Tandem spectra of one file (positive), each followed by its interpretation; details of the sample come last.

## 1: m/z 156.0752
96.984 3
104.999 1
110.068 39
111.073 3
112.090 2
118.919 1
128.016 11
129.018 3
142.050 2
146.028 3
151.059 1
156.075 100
Ion formula probably C6H10N3O2+. This scan alone may not settle the call. tR 13 s.

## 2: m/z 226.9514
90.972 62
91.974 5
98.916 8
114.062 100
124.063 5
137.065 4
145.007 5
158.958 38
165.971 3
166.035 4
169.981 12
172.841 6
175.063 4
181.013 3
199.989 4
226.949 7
Reads as salt cluster ion (C3H3O6Na4+). This scan alone may not settle the call. (p = 0.95). tR 13 s.

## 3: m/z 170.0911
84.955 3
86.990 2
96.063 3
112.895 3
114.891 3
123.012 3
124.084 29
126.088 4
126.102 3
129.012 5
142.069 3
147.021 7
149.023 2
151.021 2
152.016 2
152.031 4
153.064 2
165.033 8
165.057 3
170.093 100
Composition C7H12N3O2+; not identified further. This scan alone may not settle the call. tR 14 s.

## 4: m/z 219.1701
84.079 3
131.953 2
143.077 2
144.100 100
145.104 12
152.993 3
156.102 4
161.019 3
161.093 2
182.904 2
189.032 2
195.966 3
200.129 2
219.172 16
Tentative formulas, best first: C10H23N2O3+ (score 0.11, explains 35%). tR 15 s.

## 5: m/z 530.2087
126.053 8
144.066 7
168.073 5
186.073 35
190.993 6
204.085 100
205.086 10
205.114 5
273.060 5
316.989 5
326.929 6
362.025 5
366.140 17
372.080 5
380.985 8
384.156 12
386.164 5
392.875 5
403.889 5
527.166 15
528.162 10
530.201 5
Fragments: 366.140 C14H24NO10+, 204.085 C8H14NO5+, 144.066 C6H10NO3+, 126.053 C6H8NO2+. C20H36NO15+; most likely C20H35NO15 as [M+H]+. No structure assigned. Class: Organooxygen compounds. (p = 0.88). tR 16 s.

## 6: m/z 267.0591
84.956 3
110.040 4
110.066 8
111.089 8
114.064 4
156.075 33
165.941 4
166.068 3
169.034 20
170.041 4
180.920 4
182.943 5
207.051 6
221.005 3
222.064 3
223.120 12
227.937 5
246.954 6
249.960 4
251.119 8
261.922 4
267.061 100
Composition C9H12N2NaO6+; not identified further. Another ion of the same compound would help confirm this. tR 17 s.

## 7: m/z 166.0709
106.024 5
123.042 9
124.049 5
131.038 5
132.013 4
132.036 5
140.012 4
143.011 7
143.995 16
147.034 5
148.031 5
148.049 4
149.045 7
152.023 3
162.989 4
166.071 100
Ion formula probably C5H12NO5+. Another ion of the same compound would help confirm this. tR 21 s.

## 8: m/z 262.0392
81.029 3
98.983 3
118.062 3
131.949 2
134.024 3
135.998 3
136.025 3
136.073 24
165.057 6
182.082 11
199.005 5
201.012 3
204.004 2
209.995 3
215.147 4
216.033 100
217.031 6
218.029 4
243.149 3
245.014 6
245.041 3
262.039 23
Fragments: 216.033 C8H10NO4S+, 199.005 C8H7O4S+, 182.082 C9H12NO3+. [M+H]+ of C9H11NO6S, probably tyrosine O-sulfate, NC(Cc1ccc(OS(=O)(=O)O)cc1)C(=O)O. (p = 0.71). tR 23 s.
Structure candidates for C9H11NO6S [M+H]+, most likely first: tyrosine O-sulfate, NC(Cc1ccc(OS(=O)(=O)O)cc1)C(=O)O: 71% | none of these: 29%

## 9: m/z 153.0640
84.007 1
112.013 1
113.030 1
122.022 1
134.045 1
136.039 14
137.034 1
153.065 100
Ion formula probably C7H9N2O2+. This scan alone may not settle the call. (p = 0.66). tR 26 s.
Structure candidates for C7H8N2O2 [M+H]+, most likely first: N1-Methyl-4-pyridone-3-carboxamide, Cn1ccc(=O)c(C(N)=O)c1: 20% | none of these: 80%

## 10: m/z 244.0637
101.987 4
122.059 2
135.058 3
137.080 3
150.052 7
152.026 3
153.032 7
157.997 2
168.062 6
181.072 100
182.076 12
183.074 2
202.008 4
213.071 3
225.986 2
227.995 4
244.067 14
Tentative formulas, best first: C10H14NO4S+ (score 0.19, explains 46%). tR 28 s.

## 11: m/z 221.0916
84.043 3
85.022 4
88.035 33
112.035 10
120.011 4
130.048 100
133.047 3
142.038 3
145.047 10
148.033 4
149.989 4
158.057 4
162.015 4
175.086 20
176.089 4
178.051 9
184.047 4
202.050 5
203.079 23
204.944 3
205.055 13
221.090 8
Fragment formulas: 203.079 C11H11N2O2+, 175.086 C10H11N2O+, 130.048 C5H8NO3+. C11H13N2O3+; most likely C11H12N2O3 as [M+H]+. No structure assigned. (p = 0.78). tR 28 s.

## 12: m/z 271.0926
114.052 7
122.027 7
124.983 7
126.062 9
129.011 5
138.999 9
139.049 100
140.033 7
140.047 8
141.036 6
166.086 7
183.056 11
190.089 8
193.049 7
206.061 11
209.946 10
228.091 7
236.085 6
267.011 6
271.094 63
C11H15N2O6+; most likely C11H14N2O6 as [M+H]+. No structure assigned. This scan alone may not settle the call. (p = 0.80). tR 30 s.
Structure candidates for C11H14N2O6 [M+H]+, most likely first: 1 Beta-ribofuranosylpyridin-4-one 3-carboxamide, NC(=O)c1cn(C2OC(CO)C(O)C2O)ccc1=O: 13% | NC(=O)c1cccn(C2OC(CO)C(O)C2O)c1=O: 5% | none of these: 82%

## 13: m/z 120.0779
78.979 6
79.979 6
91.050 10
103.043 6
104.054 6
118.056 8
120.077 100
Ion formula probably C3H10N3O2+. This scan alone may not settle the call. tR 38 s.

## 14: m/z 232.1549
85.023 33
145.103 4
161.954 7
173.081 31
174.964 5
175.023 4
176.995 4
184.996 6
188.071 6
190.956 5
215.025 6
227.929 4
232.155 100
Ion formula probably C11H22NO4+. tR 56 s.

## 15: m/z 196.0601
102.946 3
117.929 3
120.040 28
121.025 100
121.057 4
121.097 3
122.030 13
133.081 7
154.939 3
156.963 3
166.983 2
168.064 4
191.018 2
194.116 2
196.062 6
Composition C9H10NO4+; not identified further. This scan alone may not settle the call. Some main peaks are unassigned, so the spectrum may be mixed. tR 58 s.

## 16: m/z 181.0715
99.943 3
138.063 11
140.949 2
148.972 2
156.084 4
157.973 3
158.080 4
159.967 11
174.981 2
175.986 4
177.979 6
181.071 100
Composition C7H9N4O2+; not identified further. This scan alone may not settle the call. tR 61 s.

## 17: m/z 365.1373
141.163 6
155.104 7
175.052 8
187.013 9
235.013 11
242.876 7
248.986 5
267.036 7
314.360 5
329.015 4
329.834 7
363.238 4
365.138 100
Ion formula probably C20H22NaO5+. Another ion of the same compound would help confirm this. tR 61 s.

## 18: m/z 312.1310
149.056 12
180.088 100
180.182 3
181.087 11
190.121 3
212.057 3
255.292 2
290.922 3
[M+H]+ of C12H17N5O5; a weak lead is N2,N2-Dimethylguanosine, CN(C)c1nc2c(ncn2C2OC(CO)C(O)C2O)c(=O)[nH]1 or something close to it. (p = 0.55). tR 71 s.
Structure candidates for C12H17N5O5 [M+H]+, most likely first: N2,N2-Dimethylguanosine, CN(C)c1nc2c(ncn2C2OC(CO)C(O)C2O)c(=O)[nH]1: 48% | none of these: 52%

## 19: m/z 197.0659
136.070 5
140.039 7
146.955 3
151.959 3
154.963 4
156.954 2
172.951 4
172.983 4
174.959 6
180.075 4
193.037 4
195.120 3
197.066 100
Composition C7H9N4O3+; not identified further. This scan alone may not settle the call. tR 85 s.

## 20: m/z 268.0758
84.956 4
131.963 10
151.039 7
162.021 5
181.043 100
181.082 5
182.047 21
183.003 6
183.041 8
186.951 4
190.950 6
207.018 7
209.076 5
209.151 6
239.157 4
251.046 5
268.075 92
Fragments: 181.043 C8H9N2OS+, 151.039 C8H7O3+. [M+H]+ of C11H13N3O3S; best candidate, uncertain: COc1ccc2nc(SCC(N)C(=O)O)[nH]c2c1. (p = 0.67). tR 90 s.
Structure candidates for C11H13N3O3S [M+H]+, most likely first: COc1ccc2nc(SCC(N)C(=O)O)[nH]c2c1: 67% | none of these: 33%

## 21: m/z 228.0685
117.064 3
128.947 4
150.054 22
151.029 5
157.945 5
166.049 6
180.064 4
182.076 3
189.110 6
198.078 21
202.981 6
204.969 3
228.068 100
Losses from the precursor: CH4S to 180.064. By mass alone: 117.064 C4H9N2O2+. tR 107 s.

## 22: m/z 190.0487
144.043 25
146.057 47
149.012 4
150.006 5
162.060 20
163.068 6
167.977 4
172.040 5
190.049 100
Peaks explained: 172.040 C10H6NO2+, 144.043 C9H6NO+. C10H8NO3+; most likely C10H7NO3 as [M+H]+. No structure assigned. tR 119 s.

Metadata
Source: Homo sapiens
Mass spectrometer: maXis
Study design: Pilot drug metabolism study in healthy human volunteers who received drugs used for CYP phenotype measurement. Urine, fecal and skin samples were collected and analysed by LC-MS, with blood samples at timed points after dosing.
Sample: material: urine; clinical group: healthy
Dataset: DrugMetabolism
Repository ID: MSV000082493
